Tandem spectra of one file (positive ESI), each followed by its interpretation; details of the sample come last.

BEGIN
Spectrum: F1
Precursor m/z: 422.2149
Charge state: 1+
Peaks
54.0399 <3>
58.0761 <2>
70.0654 <7> [C4H8N+]
86.0965 <9> [C5H12N+]
111.0417 <4> [C4H8NaO2+]
120.0805 <3> [C8H10N+]
206.0203 <3>
216.0841 <12> [C7H15NNaO5+]
273.1456 <4> [C15H22NaO3+]
300.7000 <4>
317.1624 <3> [C18H23NO4+•]
362.1941 <32> [C18H29NNaO5+ (loss of C2H4O2)]
422.2148 <100> [C20H33NNaO7+ precursor]
END
Best ion formula, uncertain: C20H33NNaO7+. Elutes at 2.9 min.

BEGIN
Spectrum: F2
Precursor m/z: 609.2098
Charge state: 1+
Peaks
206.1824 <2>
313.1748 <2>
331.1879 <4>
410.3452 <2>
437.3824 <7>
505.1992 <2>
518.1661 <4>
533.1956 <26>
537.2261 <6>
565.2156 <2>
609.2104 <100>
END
Best ion formula, uncertain: C35H30N4NaO5+. Another ion of the same compound would help confirm this. Elutes at 8.3 min.

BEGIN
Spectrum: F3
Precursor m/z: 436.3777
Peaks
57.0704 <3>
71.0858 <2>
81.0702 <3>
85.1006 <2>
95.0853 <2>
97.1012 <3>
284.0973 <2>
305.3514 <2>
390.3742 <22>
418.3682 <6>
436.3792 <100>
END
The ion is C27H50NO3+. Elutes at 8.3 min.

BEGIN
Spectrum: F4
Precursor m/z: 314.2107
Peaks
56.0500 <4> [C3H6N+]
57.0339 <23> [C3H5O+]
57.0704 <4> [C4H9+]
81.0701 <4> [C6H9+]
84.0809 <4> [C5H10N+]
86.0601 <8> [C4H8NO+]
95.0854 <4> [C7H11+]
134.0961 <5> [C9H12N+]
210.2215 <5>
266.2480 <4>
270.2217 <5> [C19H28N+ (loss of CO2)]
296.1714 <4>
296.2583 <5>
314.2112 <100> [C20H28NO2+ precursor]
END
Best ion formula, uncertain: C20H28NO2+. Another ion of the same compound would help confirm this. Elutes at 5.7 min.

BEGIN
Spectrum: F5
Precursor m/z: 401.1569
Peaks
105.0700 <11> [C8H9+]
119.0857 <14> [C9H11+]
125.0204 <5> [C4H6NaO3+]
140.9026 <5>
183.1381 <9> [C11H19O2+]
220.7598 <4>
225.1484 <50> [C13H21O3+]
251.1637 <31> [C15H23O3+]
309.1068 <5>
341.1352 <8> [C18H22NaO5+ (loss of C2H4O2)]
369.1312 <31> [C19H22NaO6+ (loss of CH4O)]
373.1620 <100> [C19H26NaO6+ (loss of CO)]
383.2200 <9>
401.1567 <88> [C20H26NaO7+ precursor]
END
Ion C20H26NaO7+, likely [M+Na]+ of C20H26O7; structure open. Elutes at 5.3 min.

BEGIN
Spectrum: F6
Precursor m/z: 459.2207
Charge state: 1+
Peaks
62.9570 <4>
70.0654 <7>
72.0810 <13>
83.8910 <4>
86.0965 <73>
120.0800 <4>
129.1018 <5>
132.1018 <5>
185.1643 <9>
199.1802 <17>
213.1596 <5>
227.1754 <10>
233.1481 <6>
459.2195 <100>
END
Small ions: 132.1018 C6H14NO2+, 129.1018 C6H13N2O+, 86.0965 C5H12N+, 72.0810 C4H10N+, 70.0654 C4H8N+. Often a marker: 86.0965 (leucine or isoleucine immonium); isomers are possible. No confident formula. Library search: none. Elutes at 2.9 min.

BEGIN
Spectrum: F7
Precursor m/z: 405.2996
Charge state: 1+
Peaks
69.0701 <6> [C5H9+]
95.0855 <6> [C7H11+]
107.0856 <8> [C8H11+]
119.0856 <6> [C9H11+]
121.1011 <5> [C9H13+]
133.1009 <9> [C10H13+]
135.1168 <7> [C10H15+]
149.0961 <5> [C10H13O+]
175.1481 <7> [C13H19+]
191.1429 <11> [C13H19O+]
303.2677 <17> [C21H35O+]
331.2628 <100> [C22H35O2+ (loss of C3H6O2)]
369.2380 <5>
387.2487 <12>
END
Best ion formula, uncertain: C25H41O4+. A better scan would help confirm this. Elutes at 5.7 min.

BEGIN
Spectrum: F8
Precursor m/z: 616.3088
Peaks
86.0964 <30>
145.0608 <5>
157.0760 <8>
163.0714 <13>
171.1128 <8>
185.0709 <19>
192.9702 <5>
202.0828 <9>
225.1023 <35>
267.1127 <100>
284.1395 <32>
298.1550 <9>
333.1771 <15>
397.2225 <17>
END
Small ions: 171.1128 C8H15N2O2+, 157.0760 C10H9N2+, 86.0964 C5H12N+. Often a marker: 86.0964 (leucine or isoleucine immonium); isomers are possible. No confident formula. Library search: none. Elutes at 3.4 min.

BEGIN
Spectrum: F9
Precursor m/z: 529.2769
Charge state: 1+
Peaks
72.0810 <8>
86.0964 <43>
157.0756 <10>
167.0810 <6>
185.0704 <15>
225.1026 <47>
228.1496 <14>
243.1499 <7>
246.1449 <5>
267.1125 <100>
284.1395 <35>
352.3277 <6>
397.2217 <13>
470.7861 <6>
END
Small ions: 167.0810 C8H11N2O2+, 157.0756 C10H9N2+, 86.0964 C5H12N+, 72.0810 C4H10N+. Often a marker: 86.0964 (leucine or isoleucine immonium); isomers are possible. No confident formula. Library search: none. Elutes at 2.9 min.

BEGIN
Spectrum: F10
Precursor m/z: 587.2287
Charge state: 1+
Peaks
81.0296 <4>
171.9812 <3>
227.1329 <3>
344.8527 <3>
455.2202 <15>
481.2013 <8>
482.2098 <7>
483.2184 <14> [C32H27N4O+]
511.2122 <21> [C33H27N4O2+ (loss of C2H4O3)]
527.2049 <11>
543.2429 <7>
587.2280 <100> [C35H31N4O5+ precursor]
END
Ion C35H31N4O5+, likely [M+H]+ of C35H30N4O5; structure open. Likely class: Tetrapyrroles and derivatives. Elutes at 8.0 min.
Chance of each structure for C35H30N4O5 [M+H]+: C=CC1=C(C)c2cc3[nH]c(c(C=CC(=O)O)c3C)c3c4nc(cc5[nH]c(cc1n2)c(C)c5C=C)C(C)=C4C(=O)C3C(=O)OC (0.30); other (0.70)

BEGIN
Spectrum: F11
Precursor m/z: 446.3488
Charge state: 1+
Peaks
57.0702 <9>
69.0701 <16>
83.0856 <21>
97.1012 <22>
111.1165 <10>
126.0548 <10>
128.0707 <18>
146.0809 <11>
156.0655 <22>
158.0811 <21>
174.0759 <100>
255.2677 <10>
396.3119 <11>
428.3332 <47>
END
Small ions: 174.0759 C7H12NO4+, 158.0811 C7H12NO3+, 156.0655 C7H10NO3+, 146.0809 C6H12NO3+, 128.0707 C6H10NO2+, 126.0548 C6H8NO2+, 111.1165 C8H15+, 97.1012 C7H13+, 83.0856 C6H11+, 69.0701 C5H9+, 57.0702 C4H9+. No confident formula. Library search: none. Elutes at 7.3 min.

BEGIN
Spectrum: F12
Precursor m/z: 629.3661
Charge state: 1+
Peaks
57.0703 <18> [C4H9+]
71.0857 <13> [C5H11+]
81.0700 <6> [C6H9+]
83.0855 <6> [C6H11+]
85.1012 <9> [C6H13+]
95.0855 <9> [C7H11+]
97.1011 <6> [C7H13+]
98.9841 <14> [H4O4P+]
109.1013 <6> [C8H13+]
149.0962 <4> [C10H13O+]
155.0104 <29> [C3H8O5P+]
369.3362 <100> [C23H45O3+]
END
A weak lead: LPI 20:0, C29H57O12P, [M+H]+. Elutes at 7.3 min.

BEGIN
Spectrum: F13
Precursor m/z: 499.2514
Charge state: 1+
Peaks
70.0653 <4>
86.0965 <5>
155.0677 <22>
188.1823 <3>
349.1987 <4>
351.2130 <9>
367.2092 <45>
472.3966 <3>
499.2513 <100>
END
Mass differences fit C5H8O4 to 367.2092. Small ions: 86.0965 C5H12N+, 70.0653 C4H8N+. No confident formula. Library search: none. Elutes at 2.7 min.

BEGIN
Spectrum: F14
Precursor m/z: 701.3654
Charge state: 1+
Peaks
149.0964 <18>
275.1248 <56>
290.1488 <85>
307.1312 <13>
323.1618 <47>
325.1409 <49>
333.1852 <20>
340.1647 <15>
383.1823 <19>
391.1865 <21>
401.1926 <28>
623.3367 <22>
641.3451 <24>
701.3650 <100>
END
Mass differences fit C2H4O2 to 641.3451. Small ions: 149.0964 C10H13O+. Candidate ion formulas, none certain: C40H54NaO9+ (92% of fragment height). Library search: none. Elutes at 5.9 min.

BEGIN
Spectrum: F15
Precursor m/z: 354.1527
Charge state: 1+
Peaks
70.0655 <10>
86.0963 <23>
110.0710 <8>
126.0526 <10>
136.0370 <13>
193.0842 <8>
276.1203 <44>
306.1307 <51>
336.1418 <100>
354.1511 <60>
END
Mass differences fit H2O to 336.1418. Candidate ion formulas, none certain: C15H25NNaO7+ (87% of fragment height). Top candidate: [M+Na]+ of C15H25NO7. If C15H25NNaO7+: main product ions: 336.1418 C15H23NNaO6+, 306.1307 C14H21NNaO5+, 276.1203 C13H19NNaO4+, 193.0842 C9H14NaO3+, 136.0370 C5H7NNaO2+, 126.0526 C4H9NNaO2+, 86.0963 C5H12N+, 70.0655 C4H8N+. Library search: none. Elutes at 2.5 min.

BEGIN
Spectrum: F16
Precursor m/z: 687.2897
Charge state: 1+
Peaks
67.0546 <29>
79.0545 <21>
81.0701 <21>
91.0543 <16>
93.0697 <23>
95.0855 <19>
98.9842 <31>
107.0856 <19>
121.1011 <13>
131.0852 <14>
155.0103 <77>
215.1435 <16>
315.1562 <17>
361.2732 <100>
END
Small ions: 131.0852 C10H11+, 121.1011 C9H13+, 107.0856 C8H11+, 95.0855 C7H11+, 93.0697 C7H9+, 91.0543 C7H7+, 81.0701 C6H9+, 79.0545 C6H7+, 67.0546 C5H7+. Often a marker: 91.0543 (benzyl or tropylium); isomers are possible. Candidate ion formulas, none certain: C34H49NaO11P+ (100% of fragment height). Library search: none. Elutes at 5.6 min.

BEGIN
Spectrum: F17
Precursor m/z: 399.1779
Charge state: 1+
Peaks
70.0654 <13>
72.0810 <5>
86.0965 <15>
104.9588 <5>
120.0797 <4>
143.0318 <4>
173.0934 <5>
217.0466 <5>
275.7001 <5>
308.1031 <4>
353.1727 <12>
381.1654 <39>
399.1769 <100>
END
Mass differences fit CH2O2 to 353.1727. Small ions: 86.0965 C5H12N+, 72.0810 C4H10N+, 70.0654 C4H8N+. Often a marker: 86.0965 (leucine or isoleucine immonium), 70.0654 (proline immonium); isomers are possible. No confident formula. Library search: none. Elutes at 3.1 min.

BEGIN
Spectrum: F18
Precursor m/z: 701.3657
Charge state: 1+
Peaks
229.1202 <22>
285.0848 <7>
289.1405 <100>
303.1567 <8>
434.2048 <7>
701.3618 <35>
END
Candidate ion formulas, none certain: C41H48F3N4O3+ (100% of fragment height). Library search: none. Elutes at 6.4 min.

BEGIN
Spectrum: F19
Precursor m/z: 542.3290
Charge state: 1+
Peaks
72.0813 <3> [C4H10N+]
86.0964 <9> [C5H12N+]
104.0706 <13> [C4H10NO2+]
152.0808 <3>
182.1173 <3> [C10H16NO2+]
203.0518 <4> [C6H12NaO6+]
265.2933 <2>
266.7458 <3>
358.1470 <7> [C14H25NNaO8+]
424.3936 <3>
510.3033 <35> [C25H45NNaO8+ (loss of CH4O)]
512.3195 <7> [C25H47NNaO8+ (loss of CH2O)]
542.3295 <100> [C26H49NNaO9+ precursor]
END
Best ion formula, uncertain: C26H49NNaO9+. Another ion of the same compound would help confirm this. Elutes at 4.6 min.

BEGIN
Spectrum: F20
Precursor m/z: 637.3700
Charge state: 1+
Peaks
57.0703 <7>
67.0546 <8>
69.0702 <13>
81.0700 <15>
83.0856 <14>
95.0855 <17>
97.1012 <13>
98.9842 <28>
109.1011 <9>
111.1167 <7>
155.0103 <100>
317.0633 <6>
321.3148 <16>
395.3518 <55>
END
Small ions: 111.1167 C8H15+, 109.1011 C8H13+, 97.1012 C7H13+, 95.0855 C7H11+, 83.0856 C6H11+, 81.0700 C6H9+, 69.0702 C5H9+, 67.0546 C5H7+, 57.0703 C4H9+. Candidate ion formulas, none certain: C36H54NaO8+ (97% of fragment height). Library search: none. Elutes at 7.5 min.

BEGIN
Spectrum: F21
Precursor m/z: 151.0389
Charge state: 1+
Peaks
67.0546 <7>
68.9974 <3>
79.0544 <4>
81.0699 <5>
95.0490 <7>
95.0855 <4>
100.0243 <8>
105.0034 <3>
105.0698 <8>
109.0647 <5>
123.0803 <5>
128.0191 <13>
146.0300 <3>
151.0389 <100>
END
Best ion formula, uncertain: C8H7O3+. Elutes at 4.0 min.

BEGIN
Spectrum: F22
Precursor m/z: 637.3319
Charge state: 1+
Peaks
57.0702 <14> [C4H9+]
71.0856 <12> [C5H11+]
83.0855 <10> [C6H11+]
85.1012 <12> [C6H13+]
95.0856 <12> [C7H11+]
176.9920 <19> [C3H7NaO5P+]
203.0524 <24> [C6H12NaO6+]
265.0083 <43> [C6H11NaO8P+]
283.0183 <100> [C6H13NaO9P+]
341.2058 <19>
355.3205 <89> [C22H43O3+]
457.2683 <67> [C22H43NaO6P+]
475.2799 <11> [C22H45NaO7P+]
637.3262 <36> [C28H55NaO12P+ precursor]
END
Ion C28H55NaO12P+, likely [M+Na]+ of C28H55O12P; structure open. Likely class: Glycerophospholipids. Elutes at 6.9 min.

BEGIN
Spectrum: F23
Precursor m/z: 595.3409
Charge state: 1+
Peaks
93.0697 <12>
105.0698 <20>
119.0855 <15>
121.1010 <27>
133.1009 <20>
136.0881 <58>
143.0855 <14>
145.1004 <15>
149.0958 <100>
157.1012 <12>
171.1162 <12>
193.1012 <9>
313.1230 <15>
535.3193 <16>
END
Mass differences fit C2H4O2 to 535.3193. Candidate ion formulas, none certain: C39H47O5+ (92% of fragment height). If C39H47O5+: peaks explained: 535.3193 C37H43O3+, 313.1230 C22H17O2+, 193.1012 C15H13+, 171.1162 C13H15+, 157.1012 C12H13+, 149.0958 C10H13O+, 145.1004 C11H13+, 143.0855 C11H11+, 133.1009 C10H13+, 121.1010 C9H13+, 119.0855 C9H11+, 105.0698 C8H9+, 93.0697 C7H9+. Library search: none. Elutes at 7.8 min.

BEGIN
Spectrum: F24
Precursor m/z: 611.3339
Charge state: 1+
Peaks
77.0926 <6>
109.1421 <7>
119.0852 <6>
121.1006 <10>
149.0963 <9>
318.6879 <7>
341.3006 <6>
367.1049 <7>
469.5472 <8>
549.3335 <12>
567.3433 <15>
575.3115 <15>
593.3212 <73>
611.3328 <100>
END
Best ion formula, uncertain: C37H48NaO6+. Elutes at 6.7 min.

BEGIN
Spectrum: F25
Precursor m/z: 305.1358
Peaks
79.0544 <19> [C6H7+]
81.0702 <14> [C6H9+]
93.0701 <24> [C7H9+]
105.0698 <14> [C8H9+]
107.0491 <17> [C7H7O+]
107.0855 <14> [C8H11+]
121.1009 <12> [C9H13+]
131.0853 <12> [C10H11+]
133.0648 <11> [C9H9O+]
137.0457 <31>
145.1010 <13> [C11H13+]
149.0965 <26> [C10H13O+]
245.1540 <14>
305.1358 <100> [C15H22NaO5+ precursor]
END
Best ion formula, uncertain: C15H22NaO5+. Elutes at 4.6 min.

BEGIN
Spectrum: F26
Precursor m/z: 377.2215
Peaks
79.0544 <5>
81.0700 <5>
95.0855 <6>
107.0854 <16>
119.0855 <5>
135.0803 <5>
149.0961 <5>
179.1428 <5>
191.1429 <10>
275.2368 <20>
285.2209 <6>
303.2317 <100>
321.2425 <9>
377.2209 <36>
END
Small ions: 149.0961 C10H13O+, 135.0803 C9H11O+, 119.0855 C9H11+, 107.0854 C8H11+, 95.0855 C7H11+. No confident formula. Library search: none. Elutes at 5.0 min.

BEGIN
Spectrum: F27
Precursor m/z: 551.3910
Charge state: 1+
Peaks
87.0293 <5>
95.0848 <5> [C7H11+]
279.1567 <16> [C14H24NaO4+]
425.2890 <28> [C24H41O6+]
430.7114 <5>
551.3920 <100> [C30H56NaO7+ precursor]
END
Best ion formula, uncertain: C30H56NaO7+. Elutes at 7.1 min.

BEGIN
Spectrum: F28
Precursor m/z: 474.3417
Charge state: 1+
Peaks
67.0547 <8> [C5H7+]
70.0654 <7> [C4H8N+]
81.0701 <7> [C6H9+]
86.0601 <29> [C4H8NO+]
95.0853 <13> [C7H11+]
113.8689 <7>
121.1008 <7> [C9H13+]
133.1010 <8> [C10H13+]
259.2444 <8>
276.2672 <19>
294.2794 <100> [C19H36NO+]
415.1996 <13>
433.2122 <25>
451.2235 <8>
END
Best ion formula, uncertain: C25H48NO7+. Elutes at 5.5 min.

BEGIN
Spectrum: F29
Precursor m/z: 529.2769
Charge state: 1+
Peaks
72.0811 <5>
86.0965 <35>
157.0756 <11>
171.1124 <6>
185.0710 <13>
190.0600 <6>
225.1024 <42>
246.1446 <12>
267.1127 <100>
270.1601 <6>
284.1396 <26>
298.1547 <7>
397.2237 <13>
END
Small ions: 171.1124 C8H15N2O2+, 157.0756 C10H9N2+, 86.0965 C5H12N+, 72.0811 C4H10N+. Often a marker: 86.0965 (leucine or isoleucine immonium); isomers are possible. Candidate ion formulas, none certain: C26H37N6O6+ (94% of fragment height). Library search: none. Elutes at 3.5 min.

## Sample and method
Source given for the study: environmental samples
Mass spectrometer: Q Exactive
This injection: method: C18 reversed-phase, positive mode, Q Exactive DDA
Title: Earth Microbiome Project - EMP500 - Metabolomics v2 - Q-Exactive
